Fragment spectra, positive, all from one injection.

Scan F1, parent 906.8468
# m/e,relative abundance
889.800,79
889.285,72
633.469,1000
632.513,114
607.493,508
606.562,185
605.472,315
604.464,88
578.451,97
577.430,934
Ion formula probably C57H112NO6+. A better scan would help confirm this. Much of the strong signal is not assigned to this ion. Eluted at 28.2 min.

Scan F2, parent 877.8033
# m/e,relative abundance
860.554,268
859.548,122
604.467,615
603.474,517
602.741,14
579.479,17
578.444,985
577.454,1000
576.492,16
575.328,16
Ion formula probably C55H106NO6+. The selected precursor is its M+1 isotope peak. Eluted at 28.4 min.

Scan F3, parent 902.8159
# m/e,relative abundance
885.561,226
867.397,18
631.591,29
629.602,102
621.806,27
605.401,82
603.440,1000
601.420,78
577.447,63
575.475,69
Ion formula probably C57H108NO6+. Much of the strong signal is not assigned to this ion. Eluted at 28.7 min.

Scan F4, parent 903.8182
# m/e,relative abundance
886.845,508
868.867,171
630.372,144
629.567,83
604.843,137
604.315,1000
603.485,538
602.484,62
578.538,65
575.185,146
Ion formula probably C57H108NO6+. The selected precursor is its M+1 isotope peak. Eluted at 28.7 min.

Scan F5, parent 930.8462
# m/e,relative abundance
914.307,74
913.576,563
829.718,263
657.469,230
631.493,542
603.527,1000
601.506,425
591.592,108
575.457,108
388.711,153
Ion formula probably C59H112NO6+. Eluted at 28.8 min.

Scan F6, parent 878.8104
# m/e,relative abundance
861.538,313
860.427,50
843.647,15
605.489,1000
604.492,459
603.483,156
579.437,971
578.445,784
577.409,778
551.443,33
Ion formula probably C55H108NO6+. A better scan would help confirm this. Much of the strong signal is not assigned to this ion. Eluted at 29.0 min.

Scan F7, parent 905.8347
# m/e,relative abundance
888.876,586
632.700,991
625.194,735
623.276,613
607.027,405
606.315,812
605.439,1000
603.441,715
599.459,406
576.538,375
Ion formula probably C57H110NO6+. The selected precursor is its M+1 isotope peak. Eluted at 29.0 min.

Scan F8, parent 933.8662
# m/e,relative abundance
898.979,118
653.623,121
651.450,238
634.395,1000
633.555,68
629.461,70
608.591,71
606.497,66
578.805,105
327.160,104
Ion formula probably C59H114NO6+. The selected precursor is its M+1 isotope peak. Eluted at 29.0 min.

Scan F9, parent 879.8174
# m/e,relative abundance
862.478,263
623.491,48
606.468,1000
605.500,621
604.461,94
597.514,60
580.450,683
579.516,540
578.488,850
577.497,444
Ion formula probably C55H108NO6+. The selected precursor is its M+1 isotope peak. Eluted at 29.1 min.

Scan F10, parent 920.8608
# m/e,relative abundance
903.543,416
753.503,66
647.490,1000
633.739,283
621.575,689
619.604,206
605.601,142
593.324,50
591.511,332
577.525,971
The ion is C58H114NO6+. Eluted at 29.1 min.

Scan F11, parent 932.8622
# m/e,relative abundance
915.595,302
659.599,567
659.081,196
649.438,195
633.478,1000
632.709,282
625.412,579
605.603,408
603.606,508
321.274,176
Ion formula probably C59H114NO6+. Much of the strong signal is not assigned to this ion. Eluted at 29.1 min.

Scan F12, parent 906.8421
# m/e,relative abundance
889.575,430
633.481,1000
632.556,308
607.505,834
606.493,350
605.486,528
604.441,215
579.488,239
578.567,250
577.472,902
Ion formula probably C57H112NO6+. A better scan would help confirm this. Much of the strong signal is not assigned to this ion. Eluted at 29.2 min.

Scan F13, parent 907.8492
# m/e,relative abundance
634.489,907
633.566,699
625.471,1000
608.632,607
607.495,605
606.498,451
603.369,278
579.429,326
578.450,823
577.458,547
Ion formula probably C57H112NO6+. The selected precursor is its M+1 isotope peak. Eluted at 29.3 min.

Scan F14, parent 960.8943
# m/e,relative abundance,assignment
943.822,208,
704.473,245,
678.334,201,
661.649,1000,C44H85O3+
660.482,109,
631.587,250,C38H79O6+
626.915,129,
605.645,328,
603.652,177,
577.586,202,
Ion formula probably C61H118NO6+. Estimated probability 0.54. Eluted at 29.4 min.

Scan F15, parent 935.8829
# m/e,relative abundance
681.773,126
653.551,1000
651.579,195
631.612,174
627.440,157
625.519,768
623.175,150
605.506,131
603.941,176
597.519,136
Ion formula probably C59H116NO6+. The selected precursor is its M+1 isotope peak. Eluted at 29.5 min.

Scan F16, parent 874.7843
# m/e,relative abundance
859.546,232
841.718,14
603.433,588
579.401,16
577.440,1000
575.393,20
Ion formula probably C55H104NO6+. A better scan would help confirm this. Much of the strong signal is not assigned to this ion. Eluted at 29.6 min.

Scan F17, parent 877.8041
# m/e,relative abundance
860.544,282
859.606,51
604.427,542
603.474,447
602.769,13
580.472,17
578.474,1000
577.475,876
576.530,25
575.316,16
Ion formula probably C55H106NO6+. The selected precursor is its M+1 isotope peak. Estimated probability 0.60. Eluted at 29.6 min.

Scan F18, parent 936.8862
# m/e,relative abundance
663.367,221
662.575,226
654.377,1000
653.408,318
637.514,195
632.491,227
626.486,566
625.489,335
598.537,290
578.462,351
Ion formula probably C59H116NO6+. The selected precursor is its M+2 isotope peak. Eluted at 29.6 min.

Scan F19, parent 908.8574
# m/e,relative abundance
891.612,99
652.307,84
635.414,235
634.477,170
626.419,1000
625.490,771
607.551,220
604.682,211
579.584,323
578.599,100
Ion formula probably C57H114NO6+. A better scan would help confirm this. Much of the strong signal is not assigned to this ion. Eluted at 29.9 min.

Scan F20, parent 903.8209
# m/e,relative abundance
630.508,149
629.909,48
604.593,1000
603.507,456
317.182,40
Ion formula probably C57H108NO6+. The selected precursor is its M+1 isotope peak. Eluted at 29.9 min.

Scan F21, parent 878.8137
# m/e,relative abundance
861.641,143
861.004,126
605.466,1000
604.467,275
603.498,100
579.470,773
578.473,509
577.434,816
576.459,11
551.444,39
Ion formula probably C55H108NO6+. A better scan would help confirm this. Much of the strong signal is not assigned to this ion. Eluted at 30.0 min.

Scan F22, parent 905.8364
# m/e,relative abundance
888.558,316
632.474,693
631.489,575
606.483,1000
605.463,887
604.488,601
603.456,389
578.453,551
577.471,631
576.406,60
Ion formula probably C57H110NO6+. The selected precursor is its M+1 isotope peak. Eluted at 30.0 min.

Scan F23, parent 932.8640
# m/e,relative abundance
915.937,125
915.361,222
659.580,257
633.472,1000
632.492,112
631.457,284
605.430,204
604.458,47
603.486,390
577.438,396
Ion formula probably C59H114NO6+. A better scan would help confirm this. Much of the strong signal is not assigned to this ion. Eluted at 30.1 min.

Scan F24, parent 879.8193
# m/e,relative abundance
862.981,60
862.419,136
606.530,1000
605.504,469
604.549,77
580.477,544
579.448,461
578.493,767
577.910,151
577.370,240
Ion formula probably C55H108NO6+. The selected precursor is its M+1 isotope peak. Eluted at 30.2 min.

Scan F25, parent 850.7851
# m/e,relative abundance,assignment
833.642,61,
832.814,43,
578.091,21,
577.508,1000,
551.504,139,C35H67O4+
Ion formula probably C53H104NO6+. Estimated probability 0.72. Eluted at 30.2 min.

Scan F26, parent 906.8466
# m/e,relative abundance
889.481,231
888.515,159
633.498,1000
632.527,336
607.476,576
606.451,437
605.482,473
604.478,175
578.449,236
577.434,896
Ion formula probably C57H112NO6+. A better scan would help confirm this. Much of the strong signal is not assigned to this ion. Eluted at 30.3 min.

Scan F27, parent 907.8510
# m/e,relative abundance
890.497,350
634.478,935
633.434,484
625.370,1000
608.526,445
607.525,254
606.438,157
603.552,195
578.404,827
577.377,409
Ion formula probably C57H112NO6+. The selected precursor is its M+1 isotope peak. Eluted at 30.3 min.

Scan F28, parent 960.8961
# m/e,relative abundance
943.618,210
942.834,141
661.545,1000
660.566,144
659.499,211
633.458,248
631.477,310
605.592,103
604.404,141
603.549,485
Ion formula probably C61H118NO6+. Much of the strong signal is not assigned to this ion. Eluted at 30.4 min.

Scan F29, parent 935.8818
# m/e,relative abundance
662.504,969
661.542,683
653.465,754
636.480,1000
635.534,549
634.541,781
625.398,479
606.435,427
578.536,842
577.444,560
Ion formula probably C59H116NO6+. The selected precursor is its M+1 isotope peak. Eluted at 30.7 min.

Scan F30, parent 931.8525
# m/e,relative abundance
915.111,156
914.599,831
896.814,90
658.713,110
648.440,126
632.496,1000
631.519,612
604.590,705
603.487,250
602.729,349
Ion formula probably C59H112NO6+. The selected precursor is its M+1 isotope peak. Eluted at 30.7 min.

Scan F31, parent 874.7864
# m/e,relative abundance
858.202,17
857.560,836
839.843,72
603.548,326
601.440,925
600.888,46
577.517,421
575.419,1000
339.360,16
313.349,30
Ion formula probably C55H104NO6+. A better scan would help confirm this. Much of the strong signal is not assigned to this ion. Eluted at 31.2 min.

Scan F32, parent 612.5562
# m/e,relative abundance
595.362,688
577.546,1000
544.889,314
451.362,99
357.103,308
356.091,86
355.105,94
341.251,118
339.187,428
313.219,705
Ion formula probably C37H74NO5+. A better scan would help confirm this. Much of the strong signal is not assigned to this ion. Eluted at 31.2 min.

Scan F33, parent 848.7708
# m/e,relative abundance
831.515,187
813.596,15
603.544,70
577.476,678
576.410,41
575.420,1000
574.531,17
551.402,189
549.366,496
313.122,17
Ion formula probably C53H102NO6+. Much of the strong signal is not assigned to this ion. Eluted at 31.2 min.

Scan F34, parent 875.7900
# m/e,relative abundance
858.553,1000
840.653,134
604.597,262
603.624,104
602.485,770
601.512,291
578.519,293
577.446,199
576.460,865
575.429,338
Ion formula probably C55H104NO6+. The selected precursor is its M+1 isotope peak. Estimated probability 0.60. Eluted at 31.2 min.

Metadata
Species: Mus musculus
Instrument: LTQ-FT Thermo Scientific
Material: hepatocyte lipid droplets
Genotype: wild type
Treatment: fed high-fat diet
Method: phospholipid positive mode LC-MS, FT-ICR
Dataset: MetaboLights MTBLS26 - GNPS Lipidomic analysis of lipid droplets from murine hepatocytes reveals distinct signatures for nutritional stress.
